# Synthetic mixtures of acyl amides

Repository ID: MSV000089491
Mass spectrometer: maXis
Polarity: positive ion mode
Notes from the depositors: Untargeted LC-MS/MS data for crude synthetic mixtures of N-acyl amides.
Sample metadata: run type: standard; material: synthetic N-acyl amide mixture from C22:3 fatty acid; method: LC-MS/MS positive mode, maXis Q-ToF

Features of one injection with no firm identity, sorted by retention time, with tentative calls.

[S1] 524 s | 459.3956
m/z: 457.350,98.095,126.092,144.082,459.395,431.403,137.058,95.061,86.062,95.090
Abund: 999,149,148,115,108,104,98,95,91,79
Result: By mass alone: 126.092 C7H12NO+, 95.061 C5H7N2+. Formula: undetermined. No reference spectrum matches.

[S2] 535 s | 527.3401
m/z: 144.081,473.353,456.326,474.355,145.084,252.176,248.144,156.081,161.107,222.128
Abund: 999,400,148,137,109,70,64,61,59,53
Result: By mass alone: 161.107 C10H13N2+, 156.081 C11H10N+. Formula: undetermined. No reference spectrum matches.

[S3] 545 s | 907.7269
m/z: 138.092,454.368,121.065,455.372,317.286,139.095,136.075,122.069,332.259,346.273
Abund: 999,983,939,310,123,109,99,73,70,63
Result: Ion formula probably C60H95N2O4+. This ion alone may not settle the call. Estimated probability 0.57.
Fragment ions: 121.065 C8H9O+; 136.075 C8H10NO+; 138.092 C8H12NO+; 317.286 C22H37O+; 332.259 C21H34NO2+; 346.273 C22H36NO2+; 454.368 C30H48NO2+

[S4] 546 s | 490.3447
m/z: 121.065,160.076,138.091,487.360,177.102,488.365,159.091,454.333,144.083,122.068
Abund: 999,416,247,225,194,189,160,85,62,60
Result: By mass alone: 121.065 C8H9O+. Formula: undetermined. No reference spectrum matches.

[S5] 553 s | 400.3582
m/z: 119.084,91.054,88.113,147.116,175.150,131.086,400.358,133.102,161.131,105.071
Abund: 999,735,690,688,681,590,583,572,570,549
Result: Composition C27H46NO+; not identified further.

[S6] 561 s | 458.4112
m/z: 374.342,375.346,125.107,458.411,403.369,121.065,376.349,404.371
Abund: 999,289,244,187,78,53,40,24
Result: C29H52N3O+; most likely C29H51N3O as [M+H]+. No structure assigned. Estimated probability 0.90.
Fragment ions: 121.065 C8H9O+; 125.107 C7H13N2+; 374.342 C25H44NO+ (loss of C4H8N2); 403.369 C26H47N2O+ (loss of C3H5N); 458.411 C29H52N3O+ precursor

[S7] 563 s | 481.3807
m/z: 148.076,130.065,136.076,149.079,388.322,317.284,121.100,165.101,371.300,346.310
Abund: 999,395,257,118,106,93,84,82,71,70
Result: By mass alone: 136.076 C8H10NO+, 130.065 C9H8N+. Possible markers: 136.076 (tyrosine immonium), 130.065 (indole methylene). Formula: undetermined. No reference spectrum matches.

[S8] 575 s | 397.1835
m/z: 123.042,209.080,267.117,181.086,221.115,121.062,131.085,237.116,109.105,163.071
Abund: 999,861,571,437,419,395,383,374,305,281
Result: Ion formula probably C18H30NaO8+. The call may need more than this one scan. Estimated probability 0.64.
Fragment ions: 121.062 C6H10NaO+; 123.042 C5H8NaO2+; 131.085 C10H11+; 181.086 C10H13O3+; 209.080 C9H14NaO4+; 221.115 C11H18NaO3+

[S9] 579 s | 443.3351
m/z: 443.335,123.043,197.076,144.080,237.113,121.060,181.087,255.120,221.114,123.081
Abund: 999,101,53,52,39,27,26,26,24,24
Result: By mass alone: 123.081 C8H11O+. Formula: undetermined. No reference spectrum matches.

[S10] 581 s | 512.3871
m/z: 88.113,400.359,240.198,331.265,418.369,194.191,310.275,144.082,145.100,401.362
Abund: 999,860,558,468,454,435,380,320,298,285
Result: By mass alone: 88.113 C5H14N+. Formula: undetermined. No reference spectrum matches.

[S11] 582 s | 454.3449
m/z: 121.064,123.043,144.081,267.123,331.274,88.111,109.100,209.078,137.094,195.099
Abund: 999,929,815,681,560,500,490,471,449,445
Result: Formula: undetermined. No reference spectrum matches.

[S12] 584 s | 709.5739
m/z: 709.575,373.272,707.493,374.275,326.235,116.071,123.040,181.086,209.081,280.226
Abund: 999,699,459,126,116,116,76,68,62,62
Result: By mass alone: 116.071 C5H10NO2+. Formula: undetermined. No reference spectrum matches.

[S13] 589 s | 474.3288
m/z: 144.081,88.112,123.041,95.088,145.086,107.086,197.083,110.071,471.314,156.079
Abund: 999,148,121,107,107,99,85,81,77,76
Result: By mass alone: 110.071 C5H8N3+, 107.086 C8H11+, 88.112 C5H14N+. Formula: undetermined. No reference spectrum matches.

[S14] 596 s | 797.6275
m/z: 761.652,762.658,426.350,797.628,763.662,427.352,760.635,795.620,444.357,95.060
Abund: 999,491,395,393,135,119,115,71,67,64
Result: Neutral losses: HCl to 761.652. By mass alone: 95.060 C5H7N2+. Formula: undetermined. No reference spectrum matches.

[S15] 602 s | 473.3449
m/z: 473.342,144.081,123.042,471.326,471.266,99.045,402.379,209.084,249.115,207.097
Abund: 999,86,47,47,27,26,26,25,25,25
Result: By mass alone: 99.045 C5H7O2+. Formula: undetermined. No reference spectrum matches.
